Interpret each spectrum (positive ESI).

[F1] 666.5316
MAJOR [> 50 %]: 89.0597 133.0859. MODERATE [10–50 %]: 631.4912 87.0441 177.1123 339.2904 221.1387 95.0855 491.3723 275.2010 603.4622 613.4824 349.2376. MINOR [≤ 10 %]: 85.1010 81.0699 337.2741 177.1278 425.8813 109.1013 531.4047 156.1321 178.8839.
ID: Best ion formula, uncertain: C39H72NO7+. This scan alone may not settle the call. Confidence 0.69. The spectrum may be mixed. Retention time: 4.0 min. Collision energy 35.
Possible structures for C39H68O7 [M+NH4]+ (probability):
- Uvaricin, CCCCCCCCCCC(OC(C)=O)C1CCC(C2CCC(C(O)CCCCCCCCCCCCC3=CC(C)OC3=O)O2)O1 20%
- not listed 80%

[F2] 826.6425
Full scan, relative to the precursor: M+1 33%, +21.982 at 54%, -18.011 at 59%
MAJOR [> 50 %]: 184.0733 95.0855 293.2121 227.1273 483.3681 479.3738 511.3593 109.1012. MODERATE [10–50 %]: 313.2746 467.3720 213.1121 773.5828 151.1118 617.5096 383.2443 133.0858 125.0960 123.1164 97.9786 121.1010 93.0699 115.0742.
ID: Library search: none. No confident formula. Small ions: 151.1118 C10H15O+, 109.1012 C8H13+, 95.0855 C7H11+. Retention time: 4.0 min. Collision energy 35.

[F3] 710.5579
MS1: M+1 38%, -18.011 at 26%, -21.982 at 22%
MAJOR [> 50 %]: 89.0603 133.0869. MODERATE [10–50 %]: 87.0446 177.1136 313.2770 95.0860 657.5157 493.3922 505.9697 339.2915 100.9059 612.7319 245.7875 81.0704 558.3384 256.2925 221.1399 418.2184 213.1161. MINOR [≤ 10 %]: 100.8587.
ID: Best ion formula, uncertain: C41H76NO8+. This scan alone may not settle the call. Retention time: 4.0 min. Collision energy 35.

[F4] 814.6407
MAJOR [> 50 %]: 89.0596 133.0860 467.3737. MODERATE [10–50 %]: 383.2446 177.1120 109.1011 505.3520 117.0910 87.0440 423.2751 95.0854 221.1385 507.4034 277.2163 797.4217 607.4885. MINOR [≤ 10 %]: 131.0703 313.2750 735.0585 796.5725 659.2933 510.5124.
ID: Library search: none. No confident formula. Small ions: 117.0910 C6H13O2+, 109.1011 C8H13+, 89.0596 C4H9O2+. Possible markers: 89.0596 (polyethylene glycol unit). The spectrum may be mixed. Retention time: 4.0 min. Collision energy 35.

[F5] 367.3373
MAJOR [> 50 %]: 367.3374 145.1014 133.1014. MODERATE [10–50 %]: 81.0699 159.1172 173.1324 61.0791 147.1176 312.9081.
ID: Assigned ions: 145.1014 C11H13+, 81.0699 C6H9+. Best ion formula, uncertain: C27H43+. Confidence 0.66. Retention time: 4.0 min. Collision energy 35.
Possible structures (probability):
- 7alpha-Hydroxycholesterol, CC(C)CCCC(C)C1CCC2C3C(O)C=C4CC(O)CCC4(C)C3CCC12C as [M+H-2H2O]+ 27%
- CC(C)CCCC(C)C1CCC2C3C=CC4=CC=CCC4(C)C3CCC12C as [M+H]+ 4%
- not listed 69%

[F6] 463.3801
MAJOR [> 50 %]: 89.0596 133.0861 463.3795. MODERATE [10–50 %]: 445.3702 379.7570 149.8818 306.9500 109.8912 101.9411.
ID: Best ion formula, uncertain: C29H51O4+. This scan alone may not settle the call. Retention time: 4.0 min. Collision energy 35.

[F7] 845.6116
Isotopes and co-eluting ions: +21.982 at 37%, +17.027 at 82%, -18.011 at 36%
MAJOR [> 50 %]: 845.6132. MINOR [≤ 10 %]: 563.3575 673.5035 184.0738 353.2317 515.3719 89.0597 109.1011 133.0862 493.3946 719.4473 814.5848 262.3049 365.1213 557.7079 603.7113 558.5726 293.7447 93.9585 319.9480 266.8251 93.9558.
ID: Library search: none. No confident formula. Small ions: 109.1011 C8H13+, 89.0597 C4H9O2+. Possible markers: 89.0597 (polyethylene glycol unit). Retention time: 4.0 min. Collision energy 35.

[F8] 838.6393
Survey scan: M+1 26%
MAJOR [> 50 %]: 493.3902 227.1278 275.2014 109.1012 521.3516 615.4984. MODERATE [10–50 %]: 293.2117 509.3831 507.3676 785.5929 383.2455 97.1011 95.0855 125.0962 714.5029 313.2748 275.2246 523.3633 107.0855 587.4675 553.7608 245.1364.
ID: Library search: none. No confident formula. Small ions: 109.1012 C8H13+, 97.1011 C7H13+, 95.0855 C7H11+. Retention time: 4.0 min. Collision energy 35.

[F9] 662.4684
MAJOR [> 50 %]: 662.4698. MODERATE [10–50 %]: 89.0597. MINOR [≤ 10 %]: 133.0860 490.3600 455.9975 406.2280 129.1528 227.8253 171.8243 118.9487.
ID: Best ion formula, uncertain: C31H68NO13+. This scan alone may not settle the call. Retention time: 4.0 min. Collision energy 35.

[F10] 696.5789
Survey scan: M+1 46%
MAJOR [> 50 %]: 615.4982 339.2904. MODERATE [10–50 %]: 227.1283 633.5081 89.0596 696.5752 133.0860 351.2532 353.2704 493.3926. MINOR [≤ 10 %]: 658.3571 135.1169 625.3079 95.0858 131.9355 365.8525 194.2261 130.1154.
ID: C41H78NO7+; most likely C41H74O7 as [M+NH4]+. No structure assigned. Confidence 0.80. Retention time: 4.0 min. Collision energy 35.

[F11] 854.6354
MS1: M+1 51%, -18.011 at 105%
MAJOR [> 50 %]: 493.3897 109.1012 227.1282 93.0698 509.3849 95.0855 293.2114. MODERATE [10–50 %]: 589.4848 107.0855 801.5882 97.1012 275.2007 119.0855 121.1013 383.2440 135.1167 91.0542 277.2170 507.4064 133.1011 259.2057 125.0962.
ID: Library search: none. No confident formula. Small ions: 109.1012 C8H13+, 95.0855 C7H11+, 93.0698 C7H9+. Retention time: 4.0 min. Collision energy 35.

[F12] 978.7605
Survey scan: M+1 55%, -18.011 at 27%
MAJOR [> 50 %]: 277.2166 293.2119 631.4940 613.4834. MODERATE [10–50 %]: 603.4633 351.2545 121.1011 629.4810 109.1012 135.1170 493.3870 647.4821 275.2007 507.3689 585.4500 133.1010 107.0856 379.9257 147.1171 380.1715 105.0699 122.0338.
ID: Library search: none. No confident formula. Small ions: 147.1171 C11H15+, 109.1012 C8H13+, 107.0856 C8H11+. Retention time: 4.0 min. Collision energy 35.

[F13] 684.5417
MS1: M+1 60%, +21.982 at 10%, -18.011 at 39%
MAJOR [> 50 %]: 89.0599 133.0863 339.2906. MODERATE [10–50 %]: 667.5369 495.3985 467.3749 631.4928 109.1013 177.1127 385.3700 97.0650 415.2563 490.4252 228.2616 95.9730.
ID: Best ion formula, uncertain: C39H74NO8+. This scan alone may not settle the call. Confidence 0.72. Retention time: 4.0 min. Collision energy 35.

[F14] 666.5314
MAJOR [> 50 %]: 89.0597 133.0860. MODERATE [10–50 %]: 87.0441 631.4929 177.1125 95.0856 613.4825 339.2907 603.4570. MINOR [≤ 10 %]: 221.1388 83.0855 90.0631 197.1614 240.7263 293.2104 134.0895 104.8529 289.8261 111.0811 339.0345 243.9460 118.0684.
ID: Best ion formula, uncertain: C39H72NO7+. This scan alone may not settle the call. Confidence 0.69. The spectrum may be mixed. Retention time: 4.1 min. Collision energy 35.
Possible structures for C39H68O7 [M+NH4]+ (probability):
- Uvaricin, CCCCCCCCCCC(OC(C)=O)C1CCC(C2CCC(C(O)CCCCCCCCCCCCC3=CC(C)OC3=O)O2)O1 20%
- not listed 80%

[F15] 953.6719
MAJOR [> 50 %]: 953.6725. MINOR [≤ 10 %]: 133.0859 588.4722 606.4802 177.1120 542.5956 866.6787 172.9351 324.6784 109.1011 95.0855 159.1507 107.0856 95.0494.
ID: [M+H]+ of C57H92O11; best candidate, uncertain: CCC1OC(OC2C(OC3CCC4(C)C(CCC5(C)C4CC=C4C6CC(C)(C)CCC6(C(=O)O)C(OC)CC45C)C3(C)C=O)OC(C(C)=O)C(C)C2OC2OCC(C)C(C)C2C)C(C)C(C)C1C. Confidence 0.57. The spectrum may be mixed. Retention time: 4.1 min. Collision energy 35.

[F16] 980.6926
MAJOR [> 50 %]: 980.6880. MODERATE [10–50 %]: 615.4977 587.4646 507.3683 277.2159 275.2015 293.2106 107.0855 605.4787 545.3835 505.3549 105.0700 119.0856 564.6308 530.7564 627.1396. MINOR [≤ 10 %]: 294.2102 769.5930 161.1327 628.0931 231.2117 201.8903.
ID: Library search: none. No confident formula. Small ions: 119.0856 C9H11+, 107.0855 C8H11+, 105.0700 C8H9+. Retention time: 4.1 min. Collision energy 35.

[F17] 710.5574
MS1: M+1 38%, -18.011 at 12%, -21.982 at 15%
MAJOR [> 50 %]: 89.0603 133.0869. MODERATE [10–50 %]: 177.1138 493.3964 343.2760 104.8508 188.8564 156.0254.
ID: Best ion formula, uncertain: C41H76NO8+. This scan alone may not settle the call. Confidence 0.76. Retention time: 4.1 min. Collision energy 35.

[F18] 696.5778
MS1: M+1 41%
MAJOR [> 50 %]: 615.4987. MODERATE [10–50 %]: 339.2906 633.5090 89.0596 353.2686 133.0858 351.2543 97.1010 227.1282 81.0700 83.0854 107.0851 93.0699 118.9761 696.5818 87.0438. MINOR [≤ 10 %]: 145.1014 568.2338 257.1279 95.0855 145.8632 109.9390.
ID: Assigned ions: 615.4987 C39H67O5+, 339.2906 C21H39O3+. C41H78NO7+; most likely C41H74O7 as [M+NH4]+. No structure assigned. Confidence 0.79. Retention time: 4.1 min. Collision energy 35.

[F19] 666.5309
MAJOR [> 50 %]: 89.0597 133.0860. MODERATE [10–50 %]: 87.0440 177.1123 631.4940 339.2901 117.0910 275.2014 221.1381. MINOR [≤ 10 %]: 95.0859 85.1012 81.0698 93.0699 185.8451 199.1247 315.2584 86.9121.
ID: Best ion formula, uncertain: C39H72NO7+. This scan alone may not settle the call. Confidence 0.69. The spectrum may be mixed. Retention time: 4.1 min. Collision energy 35.
Possible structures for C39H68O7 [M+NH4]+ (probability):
- Uvaricin, CCCCCCCCCCC(OC(C)=O)C1CCC(C2CCC(C(O)CCCCCCCCCCCCC3=CC(C)OC3=O)O2)O1 20%
- not listed 80%

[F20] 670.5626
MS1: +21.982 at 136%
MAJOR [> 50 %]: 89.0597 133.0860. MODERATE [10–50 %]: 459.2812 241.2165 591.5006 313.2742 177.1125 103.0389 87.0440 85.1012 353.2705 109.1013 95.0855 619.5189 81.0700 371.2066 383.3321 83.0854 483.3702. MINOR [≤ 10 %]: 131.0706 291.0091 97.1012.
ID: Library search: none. No confident formula. Small ions: 103.0389 C4H7O3+, 89.0597 C4H9O2+, 87.0440 C4H7O2+. Possible markers: 89.0597 (polyethylene glycol unit). Retention time: 4.1 min. Collision energy 35.

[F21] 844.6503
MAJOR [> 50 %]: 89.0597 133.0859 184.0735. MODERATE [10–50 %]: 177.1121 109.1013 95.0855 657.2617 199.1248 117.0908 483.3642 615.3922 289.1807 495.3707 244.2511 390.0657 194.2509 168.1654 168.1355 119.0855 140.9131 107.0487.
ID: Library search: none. No confident formula. Small ions: 109.1013 C8H13+, 95.0855 C7H11+, 89.0597 C4H9O2+. Possible markers: 89.0597 (polyethylene glycol unit). Retention time: 4.1 min. Collision energy 35.

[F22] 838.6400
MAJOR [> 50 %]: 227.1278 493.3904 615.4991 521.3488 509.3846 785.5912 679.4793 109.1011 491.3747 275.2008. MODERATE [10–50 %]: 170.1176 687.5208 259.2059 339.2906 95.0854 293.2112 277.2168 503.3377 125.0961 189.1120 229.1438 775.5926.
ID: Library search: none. No confident formula. Small ions: 170.1176 C9H16NO2+, 109.1011 C8H13+, 95.0854 C7H11+. Retention time: 4.1 min. Collision energy 35.

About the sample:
Organism or sample type: Homo sapiens
MS platform: Obitrap ID-X Tribrid
Study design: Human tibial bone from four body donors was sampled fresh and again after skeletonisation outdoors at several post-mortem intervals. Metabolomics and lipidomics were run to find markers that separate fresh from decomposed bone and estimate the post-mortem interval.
Clinical group: deceased body donor
Material: tibial bone
Time: 2-10 days (fresh, pre-placement)
Decomposition stage: Fresh
Method: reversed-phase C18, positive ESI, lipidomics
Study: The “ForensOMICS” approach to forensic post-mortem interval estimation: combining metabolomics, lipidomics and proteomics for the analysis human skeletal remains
